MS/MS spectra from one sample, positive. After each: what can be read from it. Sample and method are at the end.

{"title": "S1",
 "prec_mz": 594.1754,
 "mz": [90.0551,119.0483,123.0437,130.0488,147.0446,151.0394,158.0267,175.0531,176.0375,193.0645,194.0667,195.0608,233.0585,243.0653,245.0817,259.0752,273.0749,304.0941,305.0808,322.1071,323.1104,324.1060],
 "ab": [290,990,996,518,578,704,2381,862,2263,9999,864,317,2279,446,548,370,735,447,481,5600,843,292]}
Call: Ranked ion formulas (unconfirmed): C26H32N3O11S+ (score 0.17, explains 97%). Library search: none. Elutes at 3.4 min.

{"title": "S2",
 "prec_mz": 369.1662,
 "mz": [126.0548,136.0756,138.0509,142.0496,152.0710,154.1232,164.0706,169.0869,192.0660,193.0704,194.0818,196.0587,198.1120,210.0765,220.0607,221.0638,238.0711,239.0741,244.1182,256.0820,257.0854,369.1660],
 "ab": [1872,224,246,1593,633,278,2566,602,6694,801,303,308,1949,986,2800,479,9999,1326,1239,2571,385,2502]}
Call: Likely formula C17H24N2O7 ([M+H]+, ion C17H25N2O7+). Elutes at 3.3 min.
Peak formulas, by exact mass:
- 126.0548 = C6H8NO2+
- 142.0496 = C6H8NO3+
- 152.0710 = C8H10NO2+
- 164.0706 = C9H10NO2+
- 169.0869 = C9H13O3+
- 192.0660 = C10H10NO3+ (loss of C7H15NO4)
- 198.1120 = C10H16NO3+ (loss of C7H9NO4)
- 210.0765 = C10H12NO4+ (loss of C7H13NO3)
- 220.0607 = C11H10NO4+ (loss of C6H15NO3)
- 238.0711 = C11H12NO5+ (loss of C6H13NO2)
- 244.1182 = C11H18NO5+ (loss of C6H7NO2)
- 256.0820 = C11H14NO6+ (loss of C6H11NO)
- 369.1660 = C17H25N2O7+ precursor

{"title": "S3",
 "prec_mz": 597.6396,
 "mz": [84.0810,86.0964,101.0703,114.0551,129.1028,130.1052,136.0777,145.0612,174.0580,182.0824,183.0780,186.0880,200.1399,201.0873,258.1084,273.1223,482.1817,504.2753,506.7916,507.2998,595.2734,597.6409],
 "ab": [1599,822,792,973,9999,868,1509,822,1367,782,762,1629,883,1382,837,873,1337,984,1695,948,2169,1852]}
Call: Fragments with one fitting formula: 145.0612 C5H9N2O3+, 129.1028 C6H13N2O+, 114.0551 C5H8NO2+, 101.0703 C4H9N2O+, 86.0964 C5H12N+, 84.0810 C5H10N+. Possible markers: 84.0810 (lysine or pipecolate immonium). Formula: undetermined. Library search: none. Elutes at 3.5 min.

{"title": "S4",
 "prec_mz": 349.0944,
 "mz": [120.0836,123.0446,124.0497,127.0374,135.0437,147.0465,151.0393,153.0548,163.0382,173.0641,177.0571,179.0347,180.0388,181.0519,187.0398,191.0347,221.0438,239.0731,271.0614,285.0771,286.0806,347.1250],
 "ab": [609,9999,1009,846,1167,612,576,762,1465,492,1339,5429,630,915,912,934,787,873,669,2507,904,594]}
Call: Neutral losses: CH2O2 + H2O to 285.0771. Fragments with one fitting formula: 153.0548 C8H9O3+, 123.0446 C7H7O2+. Formula: undetermined. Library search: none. Elutes at 3.2 min.

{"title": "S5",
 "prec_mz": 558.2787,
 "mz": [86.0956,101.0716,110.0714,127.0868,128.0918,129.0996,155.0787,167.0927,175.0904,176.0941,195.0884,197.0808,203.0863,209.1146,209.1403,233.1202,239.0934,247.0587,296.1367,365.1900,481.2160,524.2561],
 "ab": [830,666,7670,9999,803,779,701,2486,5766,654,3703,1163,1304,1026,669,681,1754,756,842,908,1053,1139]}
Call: Fragments with one fitting formula: 167.0927 C7H11N4O+, 127.0868 C6H11N2O+, 110.0714 C5H8N3+, 101.0716 C4H9N2O+. Possible markers: 110.0714 (histidine immonium). Formula: undetermined. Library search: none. Elutes at 3.4 min.

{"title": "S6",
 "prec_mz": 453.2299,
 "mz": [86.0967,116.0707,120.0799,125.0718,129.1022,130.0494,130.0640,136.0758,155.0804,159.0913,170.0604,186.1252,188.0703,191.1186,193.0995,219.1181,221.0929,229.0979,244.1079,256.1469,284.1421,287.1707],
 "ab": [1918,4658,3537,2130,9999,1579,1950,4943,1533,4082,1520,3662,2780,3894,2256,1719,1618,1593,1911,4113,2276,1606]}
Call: Fragments with one fitting formula: 159.0913 C10H11N2+, 136.0758 C8H10NO+, 130.0494 C5H8NO3+, 129.1022 C6H13N2O+, 116.0707 C5H10NO2+, 86.0967 C5H12N+. Possible markers: 159.0913 (tryptophan immonium), 136.0758 (tyrosine immonium), 86.0967 (leucine or isoleucine immonium). Formula: undetermined. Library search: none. Elutes at 3.5 min.

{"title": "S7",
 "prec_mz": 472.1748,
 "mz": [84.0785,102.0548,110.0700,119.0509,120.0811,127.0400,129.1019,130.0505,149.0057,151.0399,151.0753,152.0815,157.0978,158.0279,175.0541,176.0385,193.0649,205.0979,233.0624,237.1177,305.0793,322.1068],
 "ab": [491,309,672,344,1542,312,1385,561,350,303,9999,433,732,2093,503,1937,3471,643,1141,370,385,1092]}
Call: Fragments with one fitting formula: 157.0978 C7H13N2O2+, 130.0505 C5H8NO3+, 120.0811 C8H10N+. Possible markers: 120.0811 (phenylalanine immonium). Formula: undetermined. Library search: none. Elutes at 3.4 min.

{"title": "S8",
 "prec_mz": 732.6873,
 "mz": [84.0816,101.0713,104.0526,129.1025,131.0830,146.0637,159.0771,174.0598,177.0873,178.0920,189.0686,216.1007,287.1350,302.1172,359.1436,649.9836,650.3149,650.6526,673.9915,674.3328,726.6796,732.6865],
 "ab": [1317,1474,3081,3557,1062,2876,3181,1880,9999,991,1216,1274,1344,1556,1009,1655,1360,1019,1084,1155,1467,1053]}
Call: Fragments with one fitting formula: 129.1025 C6H13N2O+, 101.0713 C4H9N2O+. Formula: undetermined. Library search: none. Elutes at 3.5 min.

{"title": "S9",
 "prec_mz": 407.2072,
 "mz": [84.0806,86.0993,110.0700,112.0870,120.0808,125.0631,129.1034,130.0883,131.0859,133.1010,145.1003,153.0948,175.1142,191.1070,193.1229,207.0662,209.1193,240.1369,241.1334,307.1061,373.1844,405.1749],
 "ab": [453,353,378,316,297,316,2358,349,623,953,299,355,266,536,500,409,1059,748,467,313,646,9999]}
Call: Fragments with one fitting formula: 133.1010 C10H13+, 131.0859 C10H11+. Formula: undetermined. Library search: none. Elutes at 3.2 min.

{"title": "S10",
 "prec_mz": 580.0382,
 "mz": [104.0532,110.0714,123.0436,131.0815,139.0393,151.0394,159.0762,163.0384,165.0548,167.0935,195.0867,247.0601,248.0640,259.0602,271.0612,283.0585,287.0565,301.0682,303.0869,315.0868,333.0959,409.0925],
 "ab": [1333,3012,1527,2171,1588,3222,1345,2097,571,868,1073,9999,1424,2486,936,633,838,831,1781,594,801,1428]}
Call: Fragments with one fitting formula: 159.0762 C6H11N2O3+, 139.0393 C7H7O3+, 131.0815 C5H11N2O2+, 110.0714 C5H8N3+. Possible markers: 110.0714 (histidine immonium). Formula: undetermined. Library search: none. Elutes at 3.4 min.

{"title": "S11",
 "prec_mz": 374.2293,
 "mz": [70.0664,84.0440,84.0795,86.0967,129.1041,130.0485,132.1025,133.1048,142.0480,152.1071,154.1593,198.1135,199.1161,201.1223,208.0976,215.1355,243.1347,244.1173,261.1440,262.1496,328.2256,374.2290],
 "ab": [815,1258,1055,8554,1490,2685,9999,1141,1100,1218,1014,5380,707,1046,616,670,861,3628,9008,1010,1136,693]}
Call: Likely formula C17H31N3O6 ([M+H]+, ion C17H32N3O6+). Likely class: Carboxylic acids and derivatives. Elutes at 3.5 min.
Chance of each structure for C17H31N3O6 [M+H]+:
- 0.09 CC(C)CC(N)C(=O)NC(CCC(=O)NC(CC(C)C)C(=O)O)C(=O)O (in silico)
- 0.03 CCC(C)C(N)C(=O)NC(CCC(=O)NC(CC(C)C)C(=O)O)C(=O)O (in silico)
- 0.88 not listed
Peak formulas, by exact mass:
- 84.0440 = C4H6NO+
- 86.0967 = C5H12N+
- 132.1025 = C6H14NO2+
- 152.1071 = C9H14NO+
- 154.1593 = C10H20N+
- 198.1135 = C10H16NO3+ (loss of C7H16N2O3)
- 243.1347 = C11H19N2O4+ (loss of C6H13NO2)
- 244.1173 = C11H18NO5+ (loss of C6H14N2O)
- 261.1440 = C11H21N2O5+ (loss of C6H11NO)
- 374.2290 = C17H32N3O6+ precursor

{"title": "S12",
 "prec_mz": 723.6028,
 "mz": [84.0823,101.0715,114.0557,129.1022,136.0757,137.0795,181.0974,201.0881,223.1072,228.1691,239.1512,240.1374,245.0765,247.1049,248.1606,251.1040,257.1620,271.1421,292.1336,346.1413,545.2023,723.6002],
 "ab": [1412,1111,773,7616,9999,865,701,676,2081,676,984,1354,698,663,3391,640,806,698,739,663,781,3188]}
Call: Fragments with one fitting formula: 136.0757 C8H10NO+, 129.1022 C6H13N2O+, 114.0557 C5H8NO2+, 101.0715 C4H9N2O+. Possible markers: 136.0757 (tyrosine immonium). Formula: undetermined. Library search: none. Elutes at 3.6 min.

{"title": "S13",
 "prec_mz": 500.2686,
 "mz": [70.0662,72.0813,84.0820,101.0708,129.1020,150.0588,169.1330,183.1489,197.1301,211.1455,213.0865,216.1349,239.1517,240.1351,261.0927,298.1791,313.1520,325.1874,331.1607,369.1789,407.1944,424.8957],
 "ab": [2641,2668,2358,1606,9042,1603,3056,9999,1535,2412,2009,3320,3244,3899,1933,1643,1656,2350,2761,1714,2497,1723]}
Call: Fragments with one fitting formula: 129.1020 C6H13N2O+, 101.0708 C4H9N2O+, 72.0813 C4H10N+. Formula: undetermined. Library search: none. Elutes at 3.4 min.

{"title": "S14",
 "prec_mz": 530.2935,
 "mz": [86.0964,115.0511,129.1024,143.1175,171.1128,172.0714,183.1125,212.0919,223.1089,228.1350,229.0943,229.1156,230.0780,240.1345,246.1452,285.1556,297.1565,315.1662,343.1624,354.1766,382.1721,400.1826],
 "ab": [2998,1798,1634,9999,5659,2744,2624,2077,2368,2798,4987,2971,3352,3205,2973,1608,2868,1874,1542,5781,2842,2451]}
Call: Tentative composition C22H40N7O8+. Elutes at 3.4 min.
Peak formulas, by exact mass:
- 86.0964 = C5H12N+
- 115.0511 = C4H7N2O2+
- 129.1024 = C6H13N2O+
- 143.1175 = C7H15N2O+
- 171.1128 = C8H15N2O2+
- 172.0714 = C6H10N3O3+
- 183.1125 = C9H15N2O2+
- 212.0919 = C10H14NO4+
- 228.1350 = C10H18N3O3+
- 229.0943 = C10H15NO5+•
- 240.1345 = C11H18N3O3+
- 246.1452 = C10H20N3O4+
- 297.1565 = C13H21N4O4+
- 315.1662 = C13H23N4O5+
- 354.1766 = C15H24N5O5+ (loss of C7H16N2O3)
- 382.1721 = C16H24N5O6+ (loss of C6H16N2O2)
- 400.1826 = C16H26N5O7+ (loss of C6H14N2O)

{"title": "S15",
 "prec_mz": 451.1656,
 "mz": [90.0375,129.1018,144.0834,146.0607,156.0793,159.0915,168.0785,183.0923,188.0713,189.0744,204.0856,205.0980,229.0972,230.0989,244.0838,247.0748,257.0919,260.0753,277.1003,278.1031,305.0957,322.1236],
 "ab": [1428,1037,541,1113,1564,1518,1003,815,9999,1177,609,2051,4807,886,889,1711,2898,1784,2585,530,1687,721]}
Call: Fragments with one fitting formula: 159.0915 C10H11N2+. Possible markers: 159.0915 (tryptophan immonium). Ranked ion formulas (unconfirmed): C20H27N4O6S+ (score 0.21, explains 95%). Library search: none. Elutes at 3.5 min.

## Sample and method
Source given for the study: food metagenome
MS platform: maXis
Material: Refried_beans
Method: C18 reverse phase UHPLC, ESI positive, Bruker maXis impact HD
Setting: solid material, frozen
Food category: food_source_plant
Extract: ethanol-water (19:1)
Data set: GFOP - Food - Beverage - Data set 1
Keywords: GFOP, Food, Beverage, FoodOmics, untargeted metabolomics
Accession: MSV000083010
